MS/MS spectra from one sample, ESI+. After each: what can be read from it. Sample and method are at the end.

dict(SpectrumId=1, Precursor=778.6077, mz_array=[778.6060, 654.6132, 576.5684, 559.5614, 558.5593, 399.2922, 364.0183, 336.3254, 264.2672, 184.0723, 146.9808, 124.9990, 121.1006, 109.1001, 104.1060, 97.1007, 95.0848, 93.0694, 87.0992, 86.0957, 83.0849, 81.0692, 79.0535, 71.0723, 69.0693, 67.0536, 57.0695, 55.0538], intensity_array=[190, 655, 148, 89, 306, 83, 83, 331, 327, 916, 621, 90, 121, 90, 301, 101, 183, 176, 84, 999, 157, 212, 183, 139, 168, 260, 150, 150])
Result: Low-mass fragments fit 121.1006 C9H13+, 109.1001 C8H13+, 104.1060 C5H14NO+, 97.1007 C7H13+, 95.0848 C7H11+, 93.0694 C7H9+, 86.0957 C5H12N+, 83.0849 C6H11+, 81.0692 C6H9+, 79.0535 C6H7+, 69.0693 C5H9+, 67.0536 C5H7+, 57.0695 C4H9+, 55.0538 C4H7+. No formula scored well. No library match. Retention time: 983 s.

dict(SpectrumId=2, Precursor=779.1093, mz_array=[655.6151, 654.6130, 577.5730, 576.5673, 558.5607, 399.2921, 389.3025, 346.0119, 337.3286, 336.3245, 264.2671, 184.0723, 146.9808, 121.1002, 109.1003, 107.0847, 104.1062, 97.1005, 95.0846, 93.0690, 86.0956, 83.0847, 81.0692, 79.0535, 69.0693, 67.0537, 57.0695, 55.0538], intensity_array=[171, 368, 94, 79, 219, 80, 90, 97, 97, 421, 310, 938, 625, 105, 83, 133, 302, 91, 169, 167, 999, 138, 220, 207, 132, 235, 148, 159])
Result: Low-mass fragments fit 121.1002 C9H13+, 109.1003 C8H13+, 107.0847 C8H11+, 104.1062 C5H14NO+, 97.1005 C7H13+, 95.0846 C7H11+, 93.0690 C7H9+, 86.0956 C5H12N+, 83.0847 C6H11+, 81.0692 C6H9+, 79.0535 C6H7+, 69.0693 C5H9+, 67.0537 C5H7+, 57.0695 C4H9+, 55.0538 C4H7+. No formula scored well. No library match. Retention time: 983 s.

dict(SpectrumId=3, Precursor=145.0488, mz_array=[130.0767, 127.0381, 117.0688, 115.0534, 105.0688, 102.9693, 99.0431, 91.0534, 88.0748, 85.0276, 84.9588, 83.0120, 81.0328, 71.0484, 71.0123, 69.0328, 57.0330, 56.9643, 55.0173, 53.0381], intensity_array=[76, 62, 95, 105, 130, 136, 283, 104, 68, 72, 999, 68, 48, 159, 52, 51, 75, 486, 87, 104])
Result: Ion formula C6H9O4+; adduct and structure open. Some main peaks are unassigned, so the spectrum may be mixed. Retention time: 984 s.

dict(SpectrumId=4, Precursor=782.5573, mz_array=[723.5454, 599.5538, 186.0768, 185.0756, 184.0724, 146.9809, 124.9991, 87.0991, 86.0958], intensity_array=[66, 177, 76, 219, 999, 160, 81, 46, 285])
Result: Likely the lipid PC 36:5 (C44H78NO8P, [M+H]+). The selected precursor is its M+2 isotope peak. Retention time: 984 s.

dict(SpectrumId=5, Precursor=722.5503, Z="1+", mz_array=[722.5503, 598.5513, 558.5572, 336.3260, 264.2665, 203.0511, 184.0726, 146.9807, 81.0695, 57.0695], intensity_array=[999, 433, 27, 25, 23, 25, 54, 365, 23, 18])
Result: Best ion formula, uncertain: C40H77NNaO8+. Retention time: 985 s.

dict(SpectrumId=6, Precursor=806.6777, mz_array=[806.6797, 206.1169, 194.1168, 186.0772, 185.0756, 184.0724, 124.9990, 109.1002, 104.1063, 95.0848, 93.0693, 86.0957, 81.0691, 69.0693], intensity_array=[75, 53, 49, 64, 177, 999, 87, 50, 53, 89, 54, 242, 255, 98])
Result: Low-mass fragments fit 109.1002 C8H13+, 104.1063 C5H14NO+, 95.0848 C7H11+, 93.0693 C7H9+, 86.0957 C5H12N+, 81.0691 C6H9+, 69.0693 C5H9+. No formula scored well. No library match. Retention time: 986 s.

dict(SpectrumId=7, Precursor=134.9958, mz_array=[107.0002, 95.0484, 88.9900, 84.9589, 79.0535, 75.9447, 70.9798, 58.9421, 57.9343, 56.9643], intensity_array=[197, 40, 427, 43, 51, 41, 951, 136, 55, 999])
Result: Probably not a sample metabolite as such: calcium adduct ion, CaC2H7O4+. Retention time: 986 s.

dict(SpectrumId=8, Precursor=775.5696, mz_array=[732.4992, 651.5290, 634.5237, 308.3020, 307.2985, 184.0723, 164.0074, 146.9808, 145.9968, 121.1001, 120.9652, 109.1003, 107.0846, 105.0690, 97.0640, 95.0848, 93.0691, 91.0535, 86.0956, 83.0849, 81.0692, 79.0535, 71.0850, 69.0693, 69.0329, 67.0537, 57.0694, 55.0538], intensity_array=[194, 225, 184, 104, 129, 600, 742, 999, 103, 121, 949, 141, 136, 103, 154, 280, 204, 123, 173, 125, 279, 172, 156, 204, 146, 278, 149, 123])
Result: Best ion formula, uncertain: C45H80N2O6P+. This scan alone may not settle the call. Retention time: 986 s.
Peak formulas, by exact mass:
- 184.0723 = C5H15NO4P+
- 121.1001 = C9H13+
- 109.1003 = C8H13+
- 107.0846 = C8H11+
- 105.0690 = C8H9+
- 97.0640 = C6H9O+
- 95.0848 = C7H11+
- 93.0691 = C7H9+
- 91.0535 = C7H7+
- 86.0956 = C5H12N+
- 83.0849 = C6H11+
- 81.0692 = C6H9+
- 79.0535 = C6H7+
- 71.0850 = C5H11+
- 69.0693 = C5H9+
- 69.0329 = C4H5O+
- 67.0537 = C5H7+
- 57.0694 = C4H9+
- 55.0538 = C4H7+

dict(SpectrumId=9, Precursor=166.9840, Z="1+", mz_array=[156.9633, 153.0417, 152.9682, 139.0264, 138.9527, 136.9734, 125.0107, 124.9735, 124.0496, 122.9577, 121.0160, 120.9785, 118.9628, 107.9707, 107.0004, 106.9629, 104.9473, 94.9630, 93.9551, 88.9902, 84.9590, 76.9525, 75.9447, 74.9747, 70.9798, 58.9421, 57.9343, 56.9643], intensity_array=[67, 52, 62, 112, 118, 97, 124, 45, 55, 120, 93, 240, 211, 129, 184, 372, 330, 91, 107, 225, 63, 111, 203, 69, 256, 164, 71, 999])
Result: Reads as inorganic or metal-containing ion. Retention time: 987 s.

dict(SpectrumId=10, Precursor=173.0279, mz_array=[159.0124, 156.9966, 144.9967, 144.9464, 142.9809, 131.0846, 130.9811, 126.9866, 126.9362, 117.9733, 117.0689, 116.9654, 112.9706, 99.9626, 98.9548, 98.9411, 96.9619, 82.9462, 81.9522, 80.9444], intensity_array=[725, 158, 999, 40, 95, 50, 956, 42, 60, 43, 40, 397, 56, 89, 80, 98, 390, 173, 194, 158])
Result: Reads as inorganic or metal-containing ion. This scan alone may not settle the call. Retention time: 987 s.

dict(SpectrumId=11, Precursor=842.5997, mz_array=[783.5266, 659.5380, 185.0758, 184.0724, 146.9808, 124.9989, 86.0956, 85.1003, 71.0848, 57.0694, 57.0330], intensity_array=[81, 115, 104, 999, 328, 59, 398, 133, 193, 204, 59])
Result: Best ion formula, uncertain: C48H86NNaO7P+. Another ion of the same compound would help confirm this. Retention time: 987 s.
Peak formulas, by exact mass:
- 783.5266 = C45H77NaO7P+ (C3H9N lost)
- 146.9808 = C2H5NaO4P+
- 86.0956 = C5H12N+
- 85.1003 = C6H13+
- 71.0848 = C5H11+
- 57.0694 = C4H9+
- 57.0330 = C3H5O+

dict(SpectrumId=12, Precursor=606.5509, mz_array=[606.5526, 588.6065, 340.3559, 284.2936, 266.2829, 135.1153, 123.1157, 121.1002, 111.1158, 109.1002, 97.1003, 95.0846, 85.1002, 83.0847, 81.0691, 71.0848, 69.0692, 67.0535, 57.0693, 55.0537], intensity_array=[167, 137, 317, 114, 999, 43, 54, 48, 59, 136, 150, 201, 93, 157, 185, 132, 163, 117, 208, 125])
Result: Low-mass fragments fit 123.1157 C9H15+, 111.1158 C8H15+, 109.1002 C8H13+, 97.1003 C7H13+, 95.0846 C7H11+, 85.1002 C6H13+, 83.0847 C6H11+, 81.0691 C6H9+, 71.0848 C5H11+, 69.0692 C5H9+, 67.0535 C5H7+, 57.0693 C4H9+, 55.0537 C4H7+. No formula scored well. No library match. Retention time: 987 s.

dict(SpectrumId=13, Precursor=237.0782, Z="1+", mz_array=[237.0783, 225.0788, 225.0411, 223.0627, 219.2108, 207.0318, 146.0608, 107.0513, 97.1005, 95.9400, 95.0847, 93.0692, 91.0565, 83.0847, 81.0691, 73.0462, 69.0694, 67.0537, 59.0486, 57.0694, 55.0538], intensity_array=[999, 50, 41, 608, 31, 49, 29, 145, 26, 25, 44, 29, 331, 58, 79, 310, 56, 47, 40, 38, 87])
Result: Reads as siloxane background ion. Retention time: 988 s.

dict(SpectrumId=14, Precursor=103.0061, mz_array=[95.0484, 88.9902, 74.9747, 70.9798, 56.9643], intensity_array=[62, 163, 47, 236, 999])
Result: Probably not a sample metabolite as such: calcium adduct ion, CaC2H7O2+. Retention time: 988 s.

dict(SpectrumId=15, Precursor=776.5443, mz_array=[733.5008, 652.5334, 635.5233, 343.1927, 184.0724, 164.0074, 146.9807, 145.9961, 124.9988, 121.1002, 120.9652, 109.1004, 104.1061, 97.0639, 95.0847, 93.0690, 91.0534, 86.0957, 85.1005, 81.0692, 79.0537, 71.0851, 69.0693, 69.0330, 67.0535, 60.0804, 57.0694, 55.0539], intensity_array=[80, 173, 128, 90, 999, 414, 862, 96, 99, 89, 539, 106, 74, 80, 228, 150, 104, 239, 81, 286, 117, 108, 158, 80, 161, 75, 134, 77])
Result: Mass differences fit C2H8NO4P to 635.5233. Low-mass fragments fit 121.1002 C9H13+, 109.1004 C8H13+, 104.1061 C5H14NO+, 97.0639 C6H9O+, 95.0847 C7H11+, 93.0690 C7H9+, 91.0534 C7H7+, 86.0957 C5H12N+, 85.1005 C6H13+, 81.0692 C6H9+, 79.0537 C6H7+, 71.0851 C5H11+, 69.0693 C5H9+, 69.0330 C4H5O+, 67.0535 C5H7+, 60.0804 C3H10N+, 57.0694 C4H9+, 55.0539 C4H7+. No formula scored well. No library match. Retention time: 988 s.

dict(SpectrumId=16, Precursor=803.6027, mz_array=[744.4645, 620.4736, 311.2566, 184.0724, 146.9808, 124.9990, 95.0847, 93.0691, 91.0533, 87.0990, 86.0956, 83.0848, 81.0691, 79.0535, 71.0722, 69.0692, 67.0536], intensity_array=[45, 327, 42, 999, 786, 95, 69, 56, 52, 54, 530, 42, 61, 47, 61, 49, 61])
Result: Tentatively the lipid SM 42:7;O2 (C47H83N2O6P, [M+H]+). Retention time: 989 s.
Peak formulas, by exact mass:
- 620.4736 = C37H67NO4P+
- 311.2566 = C19H35O3+
- 184.0724 = C5H15NO4P+
- 124.9990 = C2H6O4P+
- 95.0847 = C7H11+
- 93.0691 = C7H9+
- 91.0533 = C7H7+
- 86.0956 = C5H12N+
- 83.0848 = C6H11+
- 81.0691 = C6H9+
- 79.0535 = C6H7+
- 69.0692 = C5H9+
- 67.0536 = C5H7+

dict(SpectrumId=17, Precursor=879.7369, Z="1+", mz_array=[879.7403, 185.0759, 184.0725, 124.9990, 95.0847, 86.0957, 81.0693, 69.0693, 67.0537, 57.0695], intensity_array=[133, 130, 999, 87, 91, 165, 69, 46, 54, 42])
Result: Low-mass fragments fit 95.0847 C7H11+, 86.0957 C5H12N+, 81.0693 C6H9+, 67.0537 C5H7+. No formula scored well. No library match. Retention time: 990 s.

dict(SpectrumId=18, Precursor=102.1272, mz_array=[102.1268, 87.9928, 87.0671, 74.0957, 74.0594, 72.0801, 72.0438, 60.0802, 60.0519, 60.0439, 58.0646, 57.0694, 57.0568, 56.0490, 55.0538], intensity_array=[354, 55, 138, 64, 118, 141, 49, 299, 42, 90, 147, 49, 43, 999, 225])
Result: Ion C6H16N+, likely [M+H]+ of C6H15N; structure open. Retention time: 990 s.

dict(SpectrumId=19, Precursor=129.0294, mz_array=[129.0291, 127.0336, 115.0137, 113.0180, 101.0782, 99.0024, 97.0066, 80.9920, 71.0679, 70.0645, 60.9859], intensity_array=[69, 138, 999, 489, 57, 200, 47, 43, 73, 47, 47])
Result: Probably not a sample metabolite as such: magnesium adduct ion, MgC6H5N2+. Retention time: 991 s.

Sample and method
Species: Homo sapiens
Instrument: Orbitrap Fusion Lumos
Preparation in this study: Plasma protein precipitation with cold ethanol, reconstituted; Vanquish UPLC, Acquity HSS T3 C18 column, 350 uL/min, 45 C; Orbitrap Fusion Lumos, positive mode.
Extract: cold ethanol protein precipitation
Group: suite 2 material A
Material: plasma (NIST RM 8231 suite)
Method: C18 HSS T3, positive mode
Title: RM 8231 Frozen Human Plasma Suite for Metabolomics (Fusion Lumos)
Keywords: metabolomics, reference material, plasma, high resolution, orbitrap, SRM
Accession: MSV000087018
